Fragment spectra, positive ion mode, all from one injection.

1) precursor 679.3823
high (over 50%): 155.0825 [C7H11N2O2+] 467.2292 [C25H31N4O5+]
mid (15 to 50%): 120.0815 177.1038 302.1518 313.1539 [C18H21N2O3+] 468.2329
low (up to 15%): 70.0693 86.0983 159.0924 [C10H11N2+] 185.1633 205.0927 [C6H13N4O4+] 213.1558 215.1427 [C15H19O+] 229.1535 274.1519 [C10H20N5O4+] 279.1350 284.1293 314.1546 353.2292 367.2076 [C16H27N6O4+] 370.1801 [C25H24NO2+] 421.2214 [C23H33O7+] 469.2381 676.3441 677.3351
Annotation: Likely formula C36H50N6O7 ([M+H]+, ion C36H51N6O7+). This scan alone may not settle the call. Confidence 0.84. Observed at 248 s.

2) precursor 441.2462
high (over 50%): 441.2459 [precursor]
mid (15 to 50%): 211.0948 [C9H16NaO4+] 253.1420 [C12H22NaO4+ (C9H16O4 lost)]
low (up to 15%): 117.0714 254.1439 424.2399
Annotation: Ion formula probably C21H38NaO8+. Confidence 0.73. Observed at 272 s.
Ranked candidates for C21H38O8 [M+Na]+: 6-Deoxy-8,17-dihydroxyerythronolide B, CCC1OC(=O)C(C)C(O)C(C)C(O)C(C)CC(O)(CO)C(=O)C(C)C(O)C1C: 11%; none of these: 89%

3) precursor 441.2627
high (over 50%): 155.0106 [C3H8O5P+]
mid (15 to 50%): 98.9849 [H4O4P+]
low (up to 15%): 96.0913 107.0861 [C8H11+] 116.9945 147.1169 [C11H15+] 149.0947 156.0139 158.1002 173.0222 175.1215 176.1236 189.1259 253.1967 299.2557 438.3535 439.2535 439.3518
Annotation: Ion formula probably C20H42O8P+. Confidence 0.57. Observed at 371 s.

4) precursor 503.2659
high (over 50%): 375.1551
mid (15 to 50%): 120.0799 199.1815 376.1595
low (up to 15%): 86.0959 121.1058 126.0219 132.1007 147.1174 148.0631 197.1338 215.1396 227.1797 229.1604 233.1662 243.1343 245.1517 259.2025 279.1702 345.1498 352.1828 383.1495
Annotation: By mass alone: 147.1174 C11H15+, 86.0959 C5H12N+. No formula scored well. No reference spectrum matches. Observed at 253 s.

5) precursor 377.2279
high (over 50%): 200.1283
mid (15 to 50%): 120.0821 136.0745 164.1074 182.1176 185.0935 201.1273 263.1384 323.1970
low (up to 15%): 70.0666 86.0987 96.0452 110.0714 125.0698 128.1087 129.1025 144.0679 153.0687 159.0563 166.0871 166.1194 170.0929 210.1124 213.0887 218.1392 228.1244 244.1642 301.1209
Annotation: Precursor loses 3 H2O to 323.1970. By mass alone: 164.1074 C10H14NO+, 129.1025 C6H13N2O+, 110.0714 C5H8N3+. No formula scored well. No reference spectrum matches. Observed at 161 s.

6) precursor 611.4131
high (over 50%): 215.1398 [C10H19N2O3+] 284.1964 [C14H26N3O3+]
mid (15 to 50%): 199.1812 [C11H23N2O+] 216.1443 227.1752 [C12H23N2O2+] 365.1493 369.2865 [C19H37N4O3+]
low (up to 15%): 86.0962 [C5H12N+] 120.0807 129.1012 133.0898 147.1142 159.0921 [C10H11N2+] 171.1122 [C8H15N2O2+] 200.1831 202.0904 211.1438 [C11H19N2O2+] 263.1418 285.2022 328.2226 [C16H30N3O4+] 366.1583 397.2852 462.2746 476.2849 477.2830 490.2336 491.2407 611.4102 [precursor]
Annotation: Ion formula probably C30H55N6O7+. Confidence 0.82. Observed at 248 s.

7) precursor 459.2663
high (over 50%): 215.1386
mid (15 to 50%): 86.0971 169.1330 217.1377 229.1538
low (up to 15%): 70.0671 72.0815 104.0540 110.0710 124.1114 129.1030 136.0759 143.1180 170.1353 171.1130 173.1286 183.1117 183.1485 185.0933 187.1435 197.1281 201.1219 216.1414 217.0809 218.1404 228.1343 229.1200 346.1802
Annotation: By mass alone: 136.0759 C8H10NO+, 110.0710 C5H8N3+. No formula scored well. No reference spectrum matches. Observed at 190 s.

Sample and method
Source: Mus musculus
Acquired on: impact
Method: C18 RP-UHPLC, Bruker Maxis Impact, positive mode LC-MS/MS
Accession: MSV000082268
